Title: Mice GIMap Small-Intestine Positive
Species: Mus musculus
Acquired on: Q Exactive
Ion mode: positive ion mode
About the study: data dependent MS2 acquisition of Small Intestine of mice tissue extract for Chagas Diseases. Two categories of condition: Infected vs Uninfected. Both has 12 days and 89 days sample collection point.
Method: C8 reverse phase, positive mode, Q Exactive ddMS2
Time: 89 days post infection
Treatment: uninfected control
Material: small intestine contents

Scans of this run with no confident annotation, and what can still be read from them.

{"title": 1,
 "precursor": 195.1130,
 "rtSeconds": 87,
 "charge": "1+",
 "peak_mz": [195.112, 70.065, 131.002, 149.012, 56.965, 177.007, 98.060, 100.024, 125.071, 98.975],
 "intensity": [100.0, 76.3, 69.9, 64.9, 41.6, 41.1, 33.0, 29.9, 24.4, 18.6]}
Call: Likely formula C10H14N2O2 ([M+H]+, ion C10H15N2O2+). Much of the strong signal is not assigned to this ion.

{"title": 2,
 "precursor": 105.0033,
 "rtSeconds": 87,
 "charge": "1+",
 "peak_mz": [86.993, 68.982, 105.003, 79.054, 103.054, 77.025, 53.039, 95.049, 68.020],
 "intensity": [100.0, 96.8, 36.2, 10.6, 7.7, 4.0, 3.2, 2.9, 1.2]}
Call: Mass differences fit H2O to 86.993, 2 H2O to 68.982.

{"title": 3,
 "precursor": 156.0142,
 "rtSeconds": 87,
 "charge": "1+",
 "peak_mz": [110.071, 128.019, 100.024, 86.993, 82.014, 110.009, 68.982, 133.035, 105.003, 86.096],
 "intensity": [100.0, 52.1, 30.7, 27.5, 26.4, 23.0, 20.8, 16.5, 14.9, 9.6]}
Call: Mass differences fit CO to 128.019, CH2O2 to 110.009, C2H2O3 to 82.014.

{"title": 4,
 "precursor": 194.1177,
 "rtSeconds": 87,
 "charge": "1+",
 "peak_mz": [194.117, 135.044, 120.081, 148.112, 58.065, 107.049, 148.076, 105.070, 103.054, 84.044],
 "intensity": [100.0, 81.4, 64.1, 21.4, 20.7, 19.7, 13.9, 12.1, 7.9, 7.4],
 "assignment": ["precursor", "C8H7O2+ (C3H9N lost)", "C8H10N+ (C3H6O2 lost)", "C10H14N+ (CH2O2 lost)", "C3H8N+", "C7H7O+ (C4H9NO lost)", "C9H10NO+ (C2H6O lost)", "C8H9+ (C3H7NO2 lost)", "C8H7+ (C3H9NO2 lost)", "C4H6NO+"]}
Call: Likely formula C11H15NO2 ([M+H]+, ion C11H16NO2+).

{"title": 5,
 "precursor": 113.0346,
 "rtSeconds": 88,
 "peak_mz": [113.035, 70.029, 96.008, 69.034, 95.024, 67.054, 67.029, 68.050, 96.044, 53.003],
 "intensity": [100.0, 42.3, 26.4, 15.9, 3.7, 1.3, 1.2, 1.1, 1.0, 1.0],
 "assignment": ["precursor", "C3H4NO+ (HNCO lost)", "C4H2NO2+ (NH3 lost)", "", "C4H3N2O+ (H2O lost)", "", "", "", "", ""]}
Call: Tentatively Uracil, O=c1cc[nH]c(=O)[nH]1 or a related isomer (C4H4N2O2, [M+H]+). Class: Diazines.
Possible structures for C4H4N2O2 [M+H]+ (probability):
- Uracil, O=c1cc[nH]c(=O)[nH]1, p=0.40
- something else, p=0.60

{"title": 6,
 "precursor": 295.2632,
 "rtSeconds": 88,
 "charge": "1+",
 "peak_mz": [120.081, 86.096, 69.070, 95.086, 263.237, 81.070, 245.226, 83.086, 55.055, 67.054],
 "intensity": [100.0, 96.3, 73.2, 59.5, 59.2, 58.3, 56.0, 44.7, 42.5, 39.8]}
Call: Mass differences fit CH4O to 263.237. By mass alone: 95.086 C7H11+, 86.096 C5H12N+, 83.086 C6H11+, 81.070 C6H9+, 69.070 C5H9+, 67.054 C5H7+, 55.055 C4H7+. Often a marker: 86.096 (leucine or isoleucine immonium); isomers are possible.

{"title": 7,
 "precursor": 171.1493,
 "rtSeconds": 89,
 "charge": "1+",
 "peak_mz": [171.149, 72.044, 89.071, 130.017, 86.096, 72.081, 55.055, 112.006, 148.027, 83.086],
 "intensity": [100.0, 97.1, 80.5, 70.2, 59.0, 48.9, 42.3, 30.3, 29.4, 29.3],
 "assignment": ["precursor", "C3H6NO+ (C6H13N lost)", "C3H9N2O+ (C6H10 lost)", "", "C5H12N+ (C4H7NO lost)", "C4H10N+ (C5H9NO lost)", "C4H7+", "", "", "C6H11+ (C3H8N2O lost)"]}
Call: Likely formula C9H18N2O ([M+H]+, ion C9H19N2O+).

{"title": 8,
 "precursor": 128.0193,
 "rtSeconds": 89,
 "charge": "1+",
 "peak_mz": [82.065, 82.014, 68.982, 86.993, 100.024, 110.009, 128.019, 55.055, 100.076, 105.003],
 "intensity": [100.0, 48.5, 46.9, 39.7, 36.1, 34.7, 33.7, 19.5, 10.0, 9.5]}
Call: Mass differences fit H2O to 110.009, CO to 100.024, CH2O2 to 82.014.
